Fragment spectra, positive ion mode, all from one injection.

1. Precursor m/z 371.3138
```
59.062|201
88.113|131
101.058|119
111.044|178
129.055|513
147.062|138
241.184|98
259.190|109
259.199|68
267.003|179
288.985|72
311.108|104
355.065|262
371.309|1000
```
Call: Fragments with one fitting formula: 129.055 C6H9O3+, 88.113 C5H14N+. RT 16.9 min.

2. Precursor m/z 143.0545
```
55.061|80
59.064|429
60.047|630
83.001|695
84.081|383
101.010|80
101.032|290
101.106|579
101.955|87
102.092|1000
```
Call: Unassigned. RT 18.2 min.

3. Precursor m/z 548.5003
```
107.049|173 <C7H7O+>
149.060|408 <C9H9O2+>
163.110|45
167.070|231 <C9H11O3+>
205.118|55
313.236|36
419.353|821 <C27H47O3+>
475.412|1000 <C31H55O3+ loss of C4H11N>
489.252|80
531.347|66
531.479|107 <C35H63O3+ loss of NH3>
548.503|836 <precursor>
```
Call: [M+NH4]+ of C35H62O3; probably Irganox 1076, CCCCCCCCCCCCCCCCCCOC(=O)CCc1cc(C(C)(C)C)c(O)c(C(C)(C)C)c1 or a near isomer. Likely class: Fatty Acyls. (p = 0.87). RT 13.2 min.
Candidates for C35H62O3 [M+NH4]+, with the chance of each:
Irganox 1076, CCCCCCCCCCCCCCCCCCOC(=O)CCc1cc(C(C)(C)C)c(O)c(C(C)(C)C)c1 39%
octadecyl 3-(2,3-ditert-butyl-4-hydroxyphenyl)propanoate, CCCCCCCCCCCCCCCCCCOC(=O)CCc1ccc(O)c(C(C)(C)C)c1C(C)(C)C 3%
something else 58%

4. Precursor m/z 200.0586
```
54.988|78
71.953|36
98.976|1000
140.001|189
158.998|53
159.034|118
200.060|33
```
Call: Likely calcium adduct ion: CaC7H14NO3+. (p = 0.58). RT 18.3 min.

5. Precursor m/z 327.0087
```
80.975|45
98.984|1000
152.062|80
153.070|52
168.058|38
174.991|579 <C3H9ClO4P+>
215.025|87
228.094|36
233.039|71
250.998|666
251.050|59
327.007|801 <precursor>
```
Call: Ion C9H19Cl3O4P+, likely [M+H]+ of C9H18Cl3O4P; structure open. (p = 0.88). RT 18.5 min.
Candidates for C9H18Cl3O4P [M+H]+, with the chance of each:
Tris(1-chloro-2-propyl)phosphate, CC(CCl)OP(=O)(OC(C)CCl)OC(C)CCl 15%
Tris(3-chloropropyl) phosphate, O=P(OCCCCl)(OCCCCl)OCCCCl 3%
something else 82%

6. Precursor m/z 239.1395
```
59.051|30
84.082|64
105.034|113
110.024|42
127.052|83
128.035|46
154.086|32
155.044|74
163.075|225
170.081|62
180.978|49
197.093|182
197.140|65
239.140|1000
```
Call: Precursor loses C3H6 to 197.093. Fragments with one fitting formula: 155.044 C6H7N2O3+, 110.024 C5H4NO2+. RT 12.5 min.

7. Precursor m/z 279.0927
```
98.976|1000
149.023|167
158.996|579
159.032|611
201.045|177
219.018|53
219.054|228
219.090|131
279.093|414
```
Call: The ion is C18H16OP+. Some main peaks are unassigned, so the spectrum may be mixed. RT 18.1 min.

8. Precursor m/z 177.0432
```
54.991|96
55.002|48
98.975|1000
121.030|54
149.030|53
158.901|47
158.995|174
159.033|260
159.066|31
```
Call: Likely metal adduct ion. (p = 0.84). RT 18.2 min.

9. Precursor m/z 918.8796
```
549.482|33
575.511|84
577.512|51
589.552|42 <C39H73O3+>
591.564|65
617.585|59 <C41H77O3+>
619.599|451 <C41H79O3+>
621.615|357 <C41H81O3+>
645.618|838 <C43H81O3+>
647.626|83
673.654|47
901.831|63
901.867|122
918.883|1000 <precursor>
```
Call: Ion formula probably C59H116NO5+. RT 11.5 min.

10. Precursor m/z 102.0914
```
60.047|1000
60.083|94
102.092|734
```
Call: Ion formula probably C5H12NO+. RT 18.0 min.

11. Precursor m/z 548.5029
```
107.050|206 <C7H7O+>
149.060|419 <C9H9O2+>
163.110|82
167.070|223 <C9H11O3+>
205.124|38
313.235|66
419.351|906 <C27H47O3+>
475.413|1000 <C31H55O3+ loss of C4H11N>
489.246|90
531.480|156
548.504|905 <precursor>
```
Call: [M+NH4]+ of C35H62O3; probably Irganox 1076, CCCCCCCCCCCCCCCCCCOC(=O)CCc1cc(C(C)(C)C)c(O)c(C(C)(C)C)c1 or a near isomer. Likely class: Fatty Acyls. (p = 0.87). RT 17.1 min.
Candidates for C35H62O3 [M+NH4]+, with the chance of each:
Irganox 1076, CCCCCCCCCCCCCCCCCCOC(=O)CCc1cc(C(C)(C)C)c(O)c(C(C)(C)C)c1 39%
octadecyl 3-(2,3-ditert-butyl-4-hydroxyphenyl)propanoate, CCCCCCCCCCCCCCCCCCOC(=O)CCc1ccc(O)c(C(C)(C)C)c1C(C)(C)C 3%
something else 58%

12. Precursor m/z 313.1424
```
91.056|839
121.030|48
149.024|1000 <C8H5O3+>
205.086|292 <C12H13O3+>
234.889|35
239.068|49
313.143|394 <precursor>
```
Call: [M+H]+ of C19H20O4; probably Benzyl butyl phthalate, CCCCOC(=O)c1ccccc1C(=O)OCc1ccccc1 or a near isomer. Likely class: Benzene and substituted derivatives. A better scan would help confirm this. (p = 0.74). RT 17.9 min.
Candidates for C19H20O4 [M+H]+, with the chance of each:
Benzyl butyl phthalate, CCCCOC(=O)c1ccccc1C(=O)OCc1ccccc1 74%
something else 26%

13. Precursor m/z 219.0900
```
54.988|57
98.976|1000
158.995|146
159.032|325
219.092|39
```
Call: Likely metal adduct ion. (p = 0.71). RT 18.3 min.

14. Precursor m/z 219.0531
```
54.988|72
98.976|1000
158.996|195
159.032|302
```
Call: Likely metal adduct ion. (p = 0.60). RT 18.1 min.

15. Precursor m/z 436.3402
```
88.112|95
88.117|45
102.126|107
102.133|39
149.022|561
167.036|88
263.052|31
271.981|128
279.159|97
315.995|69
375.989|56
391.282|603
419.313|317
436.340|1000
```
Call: Precursor loses NH3 to 419.313, C2H7N to 391.282. Fragments with one fitting formula: 88.112 C5H14N+. RT 16.3 min.

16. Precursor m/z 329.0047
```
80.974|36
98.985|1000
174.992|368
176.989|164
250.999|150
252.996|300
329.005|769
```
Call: Ion formula probably C9H19Cl3O4P+. What was isolated is the M+2 isotope of that ion. RT 18.0 min.

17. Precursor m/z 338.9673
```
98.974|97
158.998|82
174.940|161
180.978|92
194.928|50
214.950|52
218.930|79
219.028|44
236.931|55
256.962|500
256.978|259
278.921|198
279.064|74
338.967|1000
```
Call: Likely inorganic or metal-containing ion. (p = 0.65). RT 18.4 min.

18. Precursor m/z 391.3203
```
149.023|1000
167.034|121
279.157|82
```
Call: Ion formula probably C25H43O3+. This spectrum alone may not be enough to confirm it. RT 16.6 min.

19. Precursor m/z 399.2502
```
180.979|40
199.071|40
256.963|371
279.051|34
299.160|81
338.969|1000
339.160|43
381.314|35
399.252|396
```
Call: Ion formula probably C18H40O7P+. Some main peaks are unassigned, so the spectrum may be mixed. RT 17.4 min.

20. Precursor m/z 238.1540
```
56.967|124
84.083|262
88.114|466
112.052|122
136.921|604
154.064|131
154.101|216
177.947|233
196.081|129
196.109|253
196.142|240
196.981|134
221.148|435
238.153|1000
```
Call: Unassigned. RT 17.9 min.

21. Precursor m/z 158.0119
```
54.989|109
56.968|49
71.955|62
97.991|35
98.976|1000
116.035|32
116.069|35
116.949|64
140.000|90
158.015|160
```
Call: Likely inorganic or metal-containing ion. (p = 0.80). RT 18.4 min.

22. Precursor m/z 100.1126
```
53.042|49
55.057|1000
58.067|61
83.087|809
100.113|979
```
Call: The ion is C6H14N+. RT 18.2 min.

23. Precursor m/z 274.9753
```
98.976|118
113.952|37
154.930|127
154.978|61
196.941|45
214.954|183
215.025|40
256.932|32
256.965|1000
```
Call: Likely inorganic or metal-containing ion. (p = 0.80). RT 18.2 min.

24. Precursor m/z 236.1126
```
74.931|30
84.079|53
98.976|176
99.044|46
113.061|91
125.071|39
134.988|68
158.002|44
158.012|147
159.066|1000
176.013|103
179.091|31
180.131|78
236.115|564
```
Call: Candidate ion formulas, none certain: C9H18NO6+ (score 0.14, explains 31%). RT 18.3 min.

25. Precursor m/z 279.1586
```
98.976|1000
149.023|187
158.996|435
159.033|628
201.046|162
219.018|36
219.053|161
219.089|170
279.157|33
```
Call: Likely calcium adduct ion: CaC10H27N2O4+. (p = 0.73). RT 18.4 min.

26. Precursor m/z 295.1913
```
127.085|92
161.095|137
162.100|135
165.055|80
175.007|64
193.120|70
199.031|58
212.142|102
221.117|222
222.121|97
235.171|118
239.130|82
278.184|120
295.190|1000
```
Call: Ion formula probably C17H27O4+. RT 13.4 min.

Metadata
Sample origin: Homo sapiens
Study design: Obese subfertile women underwent a very low energy diet with liquid meal replacement or standard dietary counseling and education. Plasma was profiled before and after the intervention to assess metabolic effects of weight reduction.
Run details: material: plasma
Dataset: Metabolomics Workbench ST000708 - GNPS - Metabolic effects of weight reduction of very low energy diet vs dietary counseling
